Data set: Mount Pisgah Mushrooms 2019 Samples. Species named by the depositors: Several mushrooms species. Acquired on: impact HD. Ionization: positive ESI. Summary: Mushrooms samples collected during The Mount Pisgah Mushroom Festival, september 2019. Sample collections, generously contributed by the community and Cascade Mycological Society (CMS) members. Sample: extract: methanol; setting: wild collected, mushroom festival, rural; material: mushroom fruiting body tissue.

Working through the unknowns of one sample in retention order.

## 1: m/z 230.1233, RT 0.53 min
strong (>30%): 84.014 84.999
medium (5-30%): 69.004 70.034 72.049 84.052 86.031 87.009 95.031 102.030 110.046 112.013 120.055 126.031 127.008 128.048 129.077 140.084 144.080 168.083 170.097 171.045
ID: Unknown.

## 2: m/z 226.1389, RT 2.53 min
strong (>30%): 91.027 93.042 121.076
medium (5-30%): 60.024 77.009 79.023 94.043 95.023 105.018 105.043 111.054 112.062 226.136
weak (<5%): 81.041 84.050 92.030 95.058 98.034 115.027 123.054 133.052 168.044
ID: Fragments with one fitting formula: 121.076 C7H9N2+.

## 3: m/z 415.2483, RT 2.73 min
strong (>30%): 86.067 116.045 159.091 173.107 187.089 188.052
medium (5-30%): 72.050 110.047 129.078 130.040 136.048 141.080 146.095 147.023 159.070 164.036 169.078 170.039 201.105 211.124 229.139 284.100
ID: Fragments with one fitting formula: 173.107 C11H13N2+, 159.091 C10H11N2+, 130.040 C7H4N3+. Often a marker: 159.091 (tryptophan immonium); isomers are possible.

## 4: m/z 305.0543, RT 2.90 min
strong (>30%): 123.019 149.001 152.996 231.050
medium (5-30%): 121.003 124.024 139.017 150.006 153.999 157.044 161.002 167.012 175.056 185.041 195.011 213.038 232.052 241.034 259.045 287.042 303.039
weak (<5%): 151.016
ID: Best ion formula, uncertain: C11H14ClN2O6+.

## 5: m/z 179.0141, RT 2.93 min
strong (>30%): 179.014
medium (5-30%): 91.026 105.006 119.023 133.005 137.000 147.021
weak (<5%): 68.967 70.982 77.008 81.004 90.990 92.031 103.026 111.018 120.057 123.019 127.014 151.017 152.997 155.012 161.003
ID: Losses from the precursor: H2O to 161.003.

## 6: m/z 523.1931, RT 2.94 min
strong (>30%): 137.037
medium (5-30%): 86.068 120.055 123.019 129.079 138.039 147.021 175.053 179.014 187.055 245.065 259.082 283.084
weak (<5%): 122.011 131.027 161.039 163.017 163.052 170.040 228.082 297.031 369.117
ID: Fragments with one fitting formula: 123.019 C5H3N2O2+, 120.055 C6H6N3+.

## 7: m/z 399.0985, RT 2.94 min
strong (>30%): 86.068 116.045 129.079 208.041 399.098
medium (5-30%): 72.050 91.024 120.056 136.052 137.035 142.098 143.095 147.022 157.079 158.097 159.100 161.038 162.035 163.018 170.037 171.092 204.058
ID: Fragments with one fitting formula: 171.092 C11H11N2+, 158.097 C11H12N+, 120.056 C6H6N3+.

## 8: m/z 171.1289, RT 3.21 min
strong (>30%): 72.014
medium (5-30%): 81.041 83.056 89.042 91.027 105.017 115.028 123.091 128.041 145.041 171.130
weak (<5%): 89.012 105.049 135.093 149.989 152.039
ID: Not annotated.

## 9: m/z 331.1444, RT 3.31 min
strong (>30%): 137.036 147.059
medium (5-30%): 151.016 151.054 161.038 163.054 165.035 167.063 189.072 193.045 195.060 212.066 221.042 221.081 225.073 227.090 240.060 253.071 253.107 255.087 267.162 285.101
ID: Losses from the precursor: C2H6O to 285.101.

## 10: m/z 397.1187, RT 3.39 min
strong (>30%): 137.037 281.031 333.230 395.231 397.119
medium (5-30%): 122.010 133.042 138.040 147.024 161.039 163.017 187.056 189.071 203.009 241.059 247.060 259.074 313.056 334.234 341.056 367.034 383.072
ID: Best ion formula, uncertain: C19H19FN2NaO5+. Another ion of the same compound would help confirm this. (p = 0.76).
Annotated peaks: m/z 147.024 C9H4FO+; m/z 187.056 C12H8FO+; m/z 247.060 C13H11O5+; m/z 341.056 C15H11FN2NaO5+; m/z 397.119 C19H19FN2NaO5+ (precursor)

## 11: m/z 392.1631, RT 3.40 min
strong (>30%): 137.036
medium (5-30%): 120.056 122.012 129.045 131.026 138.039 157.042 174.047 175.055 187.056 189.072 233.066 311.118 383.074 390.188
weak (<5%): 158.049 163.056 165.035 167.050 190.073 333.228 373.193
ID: Likely formula C19H22FN3O5 ([M+H]+, ion C19H23FN3O5+). (p = 0.78).
Annotated peaks: m/z 131.026 C4H4FN2O2+; m/z 137.036 C3H6FN2O3+; m/z 163.056 C10H8FO+; m/z 165.035 C9H6FO2+; m/z 167.050 C9H8FO2+; m/z 174.047 C9H5FN3+; m/z 187.056 C12H8FO+; m/z 189.072 C12H10FO+; m/z 311.118 C18H16FN2O2+

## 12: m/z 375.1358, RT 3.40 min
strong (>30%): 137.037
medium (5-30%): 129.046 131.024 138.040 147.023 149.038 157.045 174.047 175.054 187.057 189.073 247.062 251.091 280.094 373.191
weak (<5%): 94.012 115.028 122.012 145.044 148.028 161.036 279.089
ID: Best ion formula, uncertain: C19H20FN2O5+. Another ion of the same compound would help confirm this. (p = 0.76).
Annotated peaks: m/z 129.046 C5H6FN2O+; m/z 137.037 C3H6FN2O3+; m/z 145.044 C10H6F+; m/z 157.045 C11H6F+; m/z 161.036 C5H6FN2O3+; m/z 251.091 C13H15O5+

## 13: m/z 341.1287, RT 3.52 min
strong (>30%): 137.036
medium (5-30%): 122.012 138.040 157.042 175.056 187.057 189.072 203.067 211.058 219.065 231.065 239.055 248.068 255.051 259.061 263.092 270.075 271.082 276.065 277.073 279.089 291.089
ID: Reads as calcium adduct ion (CaC16H24NO3Na+). (p = 0.51)

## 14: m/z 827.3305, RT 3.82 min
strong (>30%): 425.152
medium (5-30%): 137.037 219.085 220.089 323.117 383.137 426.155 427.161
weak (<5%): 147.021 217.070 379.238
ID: Best ion formula, uncertain: C44H52NaO14+. (p = 0.73).
Annotated peaks: m/z 219.085 C7H16NaO6+

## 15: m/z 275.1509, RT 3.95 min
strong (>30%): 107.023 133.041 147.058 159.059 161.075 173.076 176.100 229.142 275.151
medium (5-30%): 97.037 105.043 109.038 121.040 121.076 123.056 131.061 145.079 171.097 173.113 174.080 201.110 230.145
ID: Fragments with one fitting formula: 121.076 C7H9N2+.

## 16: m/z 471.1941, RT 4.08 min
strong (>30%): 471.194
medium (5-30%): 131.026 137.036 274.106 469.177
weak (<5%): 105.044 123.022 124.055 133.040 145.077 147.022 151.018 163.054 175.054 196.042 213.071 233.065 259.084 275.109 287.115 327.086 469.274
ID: Fragments with one fitting formula: 105.044 C6H5N2+.

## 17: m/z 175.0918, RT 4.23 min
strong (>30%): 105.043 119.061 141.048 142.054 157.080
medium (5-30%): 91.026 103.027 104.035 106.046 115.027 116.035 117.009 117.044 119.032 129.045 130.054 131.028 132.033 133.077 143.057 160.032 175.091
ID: Losses from the precursor: H2O to 157.080.

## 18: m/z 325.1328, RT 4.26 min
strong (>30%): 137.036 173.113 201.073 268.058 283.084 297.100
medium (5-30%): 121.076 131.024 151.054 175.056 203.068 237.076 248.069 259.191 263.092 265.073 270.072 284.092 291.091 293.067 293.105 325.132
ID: Losses from the precursor: C2H4 to 297.100, CH4O to 293.105, C3H6 to 283.084. Fragments with one fitting formula: 121.076 C7H9N2+.

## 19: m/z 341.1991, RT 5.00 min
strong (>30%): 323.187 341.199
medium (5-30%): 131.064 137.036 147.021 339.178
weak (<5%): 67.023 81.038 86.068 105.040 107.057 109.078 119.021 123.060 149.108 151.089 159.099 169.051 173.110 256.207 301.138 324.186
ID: Formula candidates: C17H30N2O3P+ (50% of fragment height). Losses from the precursor: H2O to 323.187.

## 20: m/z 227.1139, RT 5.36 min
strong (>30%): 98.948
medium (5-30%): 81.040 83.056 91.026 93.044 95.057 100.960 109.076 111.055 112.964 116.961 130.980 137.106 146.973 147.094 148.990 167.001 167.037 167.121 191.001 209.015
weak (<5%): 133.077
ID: Fragments with one fitting formula: 111.055 C5H7N2O+, 109.076 C6H9N2+.

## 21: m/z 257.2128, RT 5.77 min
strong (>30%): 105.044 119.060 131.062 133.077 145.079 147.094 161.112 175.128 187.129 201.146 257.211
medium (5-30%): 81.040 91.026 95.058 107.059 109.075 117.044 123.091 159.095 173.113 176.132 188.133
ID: No annotation.
